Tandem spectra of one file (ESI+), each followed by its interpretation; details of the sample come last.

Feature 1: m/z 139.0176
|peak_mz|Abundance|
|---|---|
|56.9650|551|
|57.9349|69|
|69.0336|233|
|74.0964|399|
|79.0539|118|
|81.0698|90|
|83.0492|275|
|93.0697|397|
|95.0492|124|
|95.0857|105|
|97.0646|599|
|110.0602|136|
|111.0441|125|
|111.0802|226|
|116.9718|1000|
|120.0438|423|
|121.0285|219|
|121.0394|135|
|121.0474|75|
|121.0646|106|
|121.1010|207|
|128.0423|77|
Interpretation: No formula scored well. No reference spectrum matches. Elutes at 427 s.

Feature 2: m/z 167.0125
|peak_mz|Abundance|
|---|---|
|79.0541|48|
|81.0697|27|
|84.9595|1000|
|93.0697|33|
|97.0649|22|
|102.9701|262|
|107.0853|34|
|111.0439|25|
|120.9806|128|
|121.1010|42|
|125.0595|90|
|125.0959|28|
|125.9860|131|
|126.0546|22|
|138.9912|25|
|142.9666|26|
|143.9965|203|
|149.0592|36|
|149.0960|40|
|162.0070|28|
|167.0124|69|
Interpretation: Likely inorganic or metal-containing ion. Elutes at 427 s.

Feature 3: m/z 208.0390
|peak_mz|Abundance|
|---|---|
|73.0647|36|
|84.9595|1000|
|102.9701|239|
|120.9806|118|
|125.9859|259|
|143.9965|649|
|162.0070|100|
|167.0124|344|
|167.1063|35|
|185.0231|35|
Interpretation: Probably not a sample metabolite as such: calcium adduct ion, CaC7H10N3O2+. This scan alone may not settle the call. Elutes at 427 s.

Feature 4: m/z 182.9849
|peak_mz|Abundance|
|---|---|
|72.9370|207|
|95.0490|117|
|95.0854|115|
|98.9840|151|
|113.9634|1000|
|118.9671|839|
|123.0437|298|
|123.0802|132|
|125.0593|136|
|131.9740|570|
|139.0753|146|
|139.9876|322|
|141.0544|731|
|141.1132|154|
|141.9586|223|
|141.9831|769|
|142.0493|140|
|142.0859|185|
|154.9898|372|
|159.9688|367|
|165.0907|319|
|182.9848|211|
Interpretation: Likely inorganic or metal-containing ion. This scan alone may not settle the call. Elutes at 427 s.

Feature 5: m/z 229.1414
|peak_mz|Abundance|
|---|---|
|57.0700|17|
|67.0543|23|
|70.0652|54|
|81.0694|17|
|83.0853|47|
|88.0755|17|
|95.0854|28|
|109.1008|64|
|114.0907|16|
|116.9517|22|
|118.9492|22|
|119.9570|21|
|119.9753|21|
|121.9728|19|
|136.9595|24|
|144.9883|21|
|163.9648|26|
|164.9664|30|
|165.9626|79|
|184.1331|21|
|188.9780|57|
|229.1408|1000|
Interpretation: Small ions: 109.1008 C8H13+, 95.0854 C7H11+, 83.0853 C6H11+, 81.0694 C6H9+, 70.0652 C4H8N+, 57.0700 C4H9+. No formula scored well. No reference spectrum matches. Elutes at 428 s.

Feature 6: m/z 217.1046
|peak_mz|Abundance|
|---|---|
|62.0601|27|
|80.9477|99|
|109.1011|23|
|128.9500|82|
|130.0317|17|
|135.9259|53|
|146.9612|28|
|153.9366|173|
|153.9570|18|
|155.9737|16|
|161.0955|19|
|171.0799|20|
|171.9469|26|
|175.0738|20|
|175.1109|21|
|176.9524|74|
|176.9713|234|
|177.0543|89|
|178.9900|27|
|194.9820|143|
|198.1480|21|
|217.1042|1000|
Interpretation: Small ions: 62.0601 C2H8NO+. No formula scored well. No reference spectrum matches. Elutes at 429 s.

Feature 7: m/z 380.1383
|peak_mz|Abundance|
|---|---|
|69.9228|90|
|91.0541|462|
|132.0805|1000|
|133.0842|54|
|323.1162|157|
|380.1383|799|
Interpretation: Likely Benzomalvin B, CN1C(=O)c2ccccc2-n2c(nc3ccccc3c2=O)C1=Cc1ccccc1 (C24H17N3O2, [M+H]+). Class: Pyrimidodiazepines. Elutes at 430 s.
Possible structures for C24H17N3O2 [M+H]+ (probability): Benzomalvin B, CN1C(=O)c2ccccc2-n2c(nc3ccccc3c2=O)C1=Cc1ccccc1 (73%); none of these (27%)
Peak formulas, by exact mass: 380.1383 = precursor; 323.1162 = C22H15N2O+; 132.0805 = C9H10N+; 91.0541 = C7H7+ benzyl/tropylium

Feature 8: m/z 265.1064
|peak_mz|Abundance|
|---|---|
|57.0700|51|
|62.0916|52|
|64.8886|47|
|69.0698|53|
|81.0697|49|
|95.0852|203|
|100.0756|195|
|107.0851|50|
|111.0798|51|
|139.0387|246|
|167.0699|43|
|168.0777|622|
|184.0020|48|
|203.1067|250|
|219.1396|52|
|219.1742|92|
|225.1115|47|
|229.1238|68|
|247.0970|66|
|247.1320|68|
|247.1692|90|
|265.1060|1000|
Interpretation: Likely formula C14H16O5 ([M+H]+, ion C14H17O5+). Elutes at 430 s.
Possible structures for C14H16O5 [M+H]+ (probability): COc1cc(C(C)C2OC(=O)C=C2C)oc(=O)c1C (27%); Infectopyrone, COc1cc(C(C)=CC(C)=CC(=O)O)oc(=O)c1C (4%); none of these (69%)
Peak formulas, by exact mass: 265.1060 = precursor; 247.0970 = C14H15O4+; 203.1067 = C13H15O2+; 168.0777 = C9H12O3+•; 167.0699 = C9H11O3+; 139.0387 = C7H7O3+; 111.0798 = C7H11O+; 107.0851 = C8H11+; 95.0852 = C7H11+; 81.0697 = C6H9+; 69.0698 = C5H9+; 57.0700 = C4H9+

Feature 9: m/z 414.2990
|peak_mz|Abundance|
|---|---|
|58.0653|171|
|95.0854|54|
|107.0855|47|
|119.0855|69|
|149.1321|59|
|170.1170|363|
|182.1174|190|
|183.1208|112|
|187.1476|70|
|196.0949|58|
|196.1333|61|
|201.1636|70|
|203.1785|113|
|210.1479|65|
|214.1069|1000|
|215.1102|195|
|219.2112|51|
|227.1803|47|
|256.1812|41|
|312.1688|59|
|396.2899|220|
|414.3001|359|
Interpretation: Likely formula C26H39NO3 ([M+H]+, ion C26H40NO3+). Elutes at 431 s.

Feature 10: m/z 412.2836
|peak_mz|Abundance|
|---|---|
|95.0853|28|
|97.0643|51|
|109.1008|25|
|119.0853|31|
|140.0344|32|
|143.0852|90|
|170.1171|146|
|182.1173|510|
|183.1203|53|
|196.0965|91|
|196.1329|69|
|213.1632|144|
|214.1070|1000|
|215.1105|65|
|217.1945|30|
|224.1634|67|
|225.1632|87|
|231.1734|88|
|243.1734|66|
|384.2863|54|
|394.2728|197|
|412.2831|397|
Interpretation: The ion is C26H38NO3+. Elutes at 433 s.

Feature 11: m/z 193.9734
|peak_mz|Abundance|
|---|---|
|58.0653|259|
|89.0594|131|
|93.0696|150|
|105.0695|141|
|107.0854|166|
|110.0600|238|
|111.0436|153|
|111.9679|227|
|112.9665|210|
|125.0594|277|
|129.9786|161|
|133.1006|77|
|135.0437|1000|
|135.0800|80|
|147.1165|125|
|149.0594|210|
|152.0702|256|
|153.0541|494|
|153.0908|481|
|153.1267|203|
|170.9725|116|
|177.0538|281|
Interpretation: No formula scored well. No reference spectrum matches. Elutes at 436 s.

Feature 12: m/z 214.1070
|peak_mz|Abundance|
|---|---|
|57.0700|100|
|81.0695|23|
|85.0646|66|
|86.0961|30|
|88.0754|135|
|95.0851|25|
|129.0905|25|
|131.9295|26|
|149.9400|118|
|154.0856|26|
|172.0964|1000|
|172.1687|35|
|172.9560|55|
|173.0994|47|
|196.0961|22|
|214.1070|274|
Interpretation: Likely formula C10H15NO4 ([M+H]+, ion C10H16NO4+). Elutes at 437 s.
Peak formulas, by exact mass: 214.1070 = precursor; 172.0964 = C8H14NO3+; 88.0754 = C4H10NO+; 85.0646 = C5H9O+; 57.0700 = C4H9+

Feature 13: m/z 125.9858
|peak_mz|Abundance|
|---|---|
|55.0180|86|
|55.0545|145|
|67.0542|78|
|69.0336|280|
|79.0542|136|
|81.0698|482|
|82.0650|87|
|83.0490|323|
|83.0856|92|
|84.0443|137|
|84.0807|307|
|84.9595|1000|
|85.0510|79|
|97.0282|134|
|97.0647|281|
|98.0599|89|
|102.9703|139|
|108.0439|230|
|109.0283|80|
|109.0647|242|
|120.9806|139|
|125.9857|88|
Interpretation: No formula scored well. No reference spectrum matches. Elutes at 439 s.

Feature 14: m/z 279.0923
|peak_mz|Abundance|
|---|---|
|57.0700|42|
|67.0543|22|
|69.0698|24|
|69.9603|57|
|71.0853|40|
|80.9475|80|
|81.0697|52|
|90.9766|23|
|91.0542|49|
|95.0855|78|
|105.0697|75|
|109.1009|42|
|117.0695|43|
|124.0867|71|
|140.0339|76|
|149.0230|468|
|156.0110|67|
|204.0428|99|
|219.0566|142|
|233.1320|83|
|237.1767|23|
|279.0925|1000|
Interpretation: Small ions: 124.0867 C6H10N3+, 71.0853 C5H11+, 69.0698 C5H9+, 57.0700 C4H9+. No formula scored well. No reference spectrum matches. Elutes at 440 s.

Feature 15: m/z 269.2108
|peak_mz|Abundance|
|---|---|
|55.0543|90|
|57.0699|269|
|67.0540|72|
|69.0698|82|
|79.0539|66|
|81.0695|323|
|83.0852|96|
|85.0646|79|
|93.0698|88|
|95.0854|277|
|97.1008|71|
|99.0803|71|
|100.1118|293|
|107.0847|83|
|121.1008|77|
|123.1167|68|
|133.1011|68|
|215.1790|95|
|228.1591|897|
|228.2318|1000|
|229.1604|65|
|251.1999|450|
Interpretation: Tentative composition C16H29O3+. Much of the strong signal is not assigned to this ion. Elutes at 443 s.

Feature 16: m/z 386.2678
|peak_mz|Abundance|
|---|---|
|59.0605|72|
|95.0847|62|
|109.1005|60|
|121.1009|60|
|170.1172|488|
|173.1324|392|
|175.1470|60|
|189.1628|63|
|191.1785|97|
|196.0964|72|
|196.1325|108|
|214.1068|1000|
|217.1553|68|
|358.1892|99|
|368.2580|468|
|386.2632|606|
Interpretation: Precursor loses H2O to 368.2580. Small ions: 173.1324 C13H17+, 170.1172 C9H16NO2+, 121.1009 C9H13+, 109.1005 C8H13+, 95.0847 C7H11+, 59.0605 C2H7N2+. No formula scored well. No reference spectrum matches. Elutes at 443 s.

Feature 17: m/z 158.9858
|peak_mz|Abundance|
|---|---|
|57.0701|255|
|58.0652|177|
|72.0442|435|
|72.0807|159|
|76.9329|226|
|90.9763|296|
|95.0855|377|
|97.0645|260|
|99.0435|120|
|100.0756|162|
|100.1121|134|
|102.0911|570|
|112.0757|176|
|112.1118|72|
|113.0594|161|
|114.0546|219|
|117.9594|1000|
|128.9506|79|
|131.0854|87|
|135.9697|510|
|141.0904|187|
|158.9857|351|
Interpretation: No formula scored well. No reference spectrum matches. Elutes at 444 s.

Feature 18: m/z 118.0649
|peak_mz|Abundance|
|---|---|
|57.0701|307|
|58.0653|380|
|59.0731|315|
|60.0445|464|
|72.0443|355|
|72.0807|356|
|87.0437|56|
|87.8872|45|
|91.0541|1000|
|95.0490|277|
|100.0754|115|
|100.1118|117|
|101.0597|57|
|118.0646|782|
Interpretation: The ion is C8H8N+. Elutes at 445 s.

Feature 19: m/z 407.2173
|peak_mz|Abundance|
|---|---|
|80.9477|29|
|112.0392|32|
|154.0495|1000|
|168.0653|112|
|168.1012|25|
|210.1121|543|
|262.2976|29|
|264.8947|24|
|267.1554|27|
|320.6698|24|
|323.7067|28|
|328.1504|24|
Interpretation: Small ions: 168.0653 C8H10NO3+, 154.0495 C7H8NO3+. Tentative formulas, best first: C21H31N2O6+ 0.30. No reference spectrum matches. Elutes at 446 s.

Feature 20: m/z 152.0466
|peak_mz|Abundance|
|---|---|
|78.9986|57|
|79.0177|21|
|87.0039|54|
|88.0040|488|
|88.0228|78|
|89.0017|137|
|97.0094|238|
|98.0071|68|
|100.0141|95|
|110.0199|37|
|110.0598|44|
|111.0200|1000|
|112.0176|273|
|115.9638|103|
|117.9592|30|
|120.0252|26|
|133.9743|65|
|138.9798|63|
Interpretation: Tentative composition C6H11KNO+. This ion alone may not settle the call. Much of the strong signal is not assigned to this ion. Elutes at 446 s.

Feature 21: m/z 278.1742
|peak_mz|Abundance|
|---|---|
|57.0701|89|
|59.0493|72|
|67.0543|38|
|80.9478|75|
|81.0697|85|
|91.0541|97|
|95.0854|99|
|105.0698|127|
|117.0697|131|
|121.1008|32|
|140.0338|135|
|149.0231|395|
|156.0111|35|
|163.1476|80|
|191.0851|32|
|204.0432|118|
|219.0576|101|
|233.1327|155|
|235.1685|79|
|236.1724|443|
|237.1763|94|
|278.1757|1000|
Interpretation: Likely formula C16H23NO3 ([M+H]+, ion C16H24NO3+). Elutes at 446 s.
Peak formulas, by exact mass: 278.1757 = precursor; 235.1685 = C15H23O2+; 163.1476 = C12H19+; 149.0231 = C8H5O3+; 140.0338 = C6H6NO3+; 121.1008 = C9H13+; 117.0697 = C9H9+; 105.0698 = C8H9+; 95.0854 = C7H11+; 91.0541 = C7H7+; 81.0697 = C6H9+; 67.0543 = C5H7+; 59.0493 = C3H7O+; 57.0701 = C4H9+

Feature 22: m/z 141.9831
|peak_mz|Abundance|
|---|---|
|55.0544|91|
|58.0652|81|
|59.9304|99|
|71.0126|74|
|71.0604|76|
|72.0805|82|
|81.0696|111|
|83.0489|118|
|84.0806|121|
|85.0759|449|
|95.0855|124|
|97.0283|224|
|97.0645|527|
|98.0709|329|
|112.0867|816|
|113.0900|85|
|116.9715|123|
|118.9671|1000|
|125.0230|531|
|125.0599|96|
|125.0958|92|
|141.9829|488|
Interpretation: No formula scored well. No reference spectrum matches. Elutes at 447 s.

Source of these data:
Instrument: Q Exactive
Preparation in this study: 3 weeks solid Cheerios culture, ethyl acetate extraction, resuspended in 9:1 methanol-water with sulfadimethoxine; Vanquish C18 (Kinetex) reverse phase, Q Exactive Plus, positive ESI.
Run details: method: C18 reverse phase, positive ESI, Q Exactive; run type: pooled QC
Title: Chemical and Genetic Fungal Diversity
Tags: LCMS, ALTERNARIA
Accession: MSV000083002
